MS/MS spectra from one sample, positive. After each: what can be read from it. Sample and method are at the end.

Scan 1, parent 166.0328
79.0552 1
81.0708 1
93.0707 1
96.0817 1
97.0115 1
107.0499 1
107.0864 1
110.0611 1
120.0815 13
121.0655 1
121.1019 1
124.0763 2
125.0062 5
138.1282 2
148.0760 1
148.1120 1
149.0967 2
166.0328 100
No confident formula. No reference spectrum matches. RT = 215 s

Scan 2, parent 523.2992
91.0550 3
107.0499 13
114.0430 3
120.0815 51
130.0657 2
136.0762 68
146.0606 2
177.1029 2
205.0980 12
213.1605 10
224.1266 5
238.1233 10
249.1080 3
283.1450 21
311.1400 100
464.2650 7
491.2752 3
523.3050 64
Fragments with one fitting formula: 136.0762 C8H10NO+, 120.0815 C8H10N+, 107.0499 C7H7O+. Often a marker: 136.0762 (tyrosine immonium), 120.0815 (phenylalanine immonium); isomers are possible. Ranked ion formulas (unconfirmed): C31H43N2O3S+ (94% of fragment height). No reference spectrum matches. RT = 210 s

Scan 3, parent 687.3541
185.0551 1
217.0816 6 C7H10N6NaO+
249.1078 3
261.1079 3
263.1236 5
293.1342 100
325.1606 21
355.1712 65
C24H48N12NaO10+; most likely C12H24N6O5 as [2M+Na]+. No structure assigned. This ion alone may not settle the call. RT = 211 s

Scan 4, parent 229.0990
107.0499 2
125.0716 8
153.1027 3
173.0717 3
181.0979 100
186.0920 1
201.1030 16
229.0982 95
Tentative composition C13H13N2O2+. May be an in-source fragment. RT = 215 s

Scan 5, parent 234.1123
84.0817 29 C5H10N+ (loss of C8H6O3)
112.0765 100 C6H10NO+ (loss of C7H6O2)
118.0659 18 C8H8N+ (loss of C5H8O3)
120.0815 20 C8H10N+ (loss of C5H6O3)
121.0655 31 C8H9O+ (loss of C5H7NO2)
130.0658 6 C9H8N+ (loss of C4H8O3)
132.0814 8 C9H10N+ (loss of C4H6O3)
140.0711 28 C7H10NO2+ (loss of C6H6O)
144.0450 5 C9H6NO+ (loss of C4H10O2)
149.1080 35
170.0968 8 C12H12N+ (loss of CH2O2 + H2O)
174.0556 9 C10H8NO2+ (loss of C3H8O)
190.0865 5 C11H12NO2+ (loss of C2H4O)
198.0921 13 C13H12NO+ (loss of 2 H2O)
202.0878 4 C12H12NO2+ (loss of CH4O)
216.1006 14
216.1755 33
234.1122 58 C13H16NO3+ (precursor)
Tentative composition C13H16NO3+. This spectrum alone may not be enough to confirm it. RT = 210 s.
Possible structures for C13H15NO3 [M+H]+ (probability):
1-[2-(4-hydroxyphenyl)-2-oxoethyl]piperidin-2-one, O=C(CN1CCCCC1=O)c1ccc(O)cc1, p=0.31
1-[2-(2-hydroxyphenyl)-2-oxoethyl]piperidin-2-one, O=C(CN1CCCCC1=O)c1ccccc1O, p=0.10
none of these, p=0.59

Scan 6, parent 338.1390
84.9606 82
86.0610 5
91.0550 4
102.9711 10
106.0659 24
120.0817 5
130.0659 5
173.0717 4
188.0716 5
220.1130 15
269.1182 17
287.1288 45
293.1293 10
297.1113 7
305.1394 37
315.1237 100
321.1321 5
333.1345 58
Fragments with one fitting formula: 106.0659 C7H8N+, 86.0610 C4H8NO+. No confident formula. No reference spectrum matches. RT = 212 s

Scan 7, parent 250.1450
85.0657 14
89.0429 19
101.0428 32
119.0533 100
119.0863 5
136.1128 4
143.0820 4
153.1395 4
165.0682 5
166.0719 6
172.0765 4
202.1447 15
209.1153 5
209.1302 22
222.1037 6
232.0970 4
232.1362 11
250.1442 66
Ion formula C14H20NO3+; adduct and structure open. Some main peaks are unassigned, so the spectrum may be mixed. RT = 213 s

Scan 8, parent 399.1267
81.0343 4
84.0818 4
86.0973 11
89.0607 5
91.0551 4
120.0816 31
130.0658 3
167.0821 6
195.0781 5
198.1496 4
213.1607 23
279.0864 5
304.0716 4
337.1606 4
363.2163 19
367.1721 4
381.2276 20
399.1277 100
Fragments with one fitting formula: 167.0821 C8H11N2O2+, 130.0658 C9H8N+, 120.0816 C8H10N+, 91.0551 C7H7+, 89.0607 C4H9O2+, 86.0973 C5H12N+, 84.0818 C5H10N+, 81.0343 C5H5O+. Often a marker: 120.0816 (phenylalanine immonium), 86.0973 (leucine or isoleucine immonium); isomers are possible. No confident formula. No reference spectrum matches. RT = 212 s

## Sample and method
The study covers: Epicoccum, Bacillus
Acquired on: Q Exactive
Preparation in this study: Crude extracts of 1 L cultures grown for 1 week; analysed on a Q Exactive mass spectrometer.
Material: crude extract of culture
Time: 1 week
Study: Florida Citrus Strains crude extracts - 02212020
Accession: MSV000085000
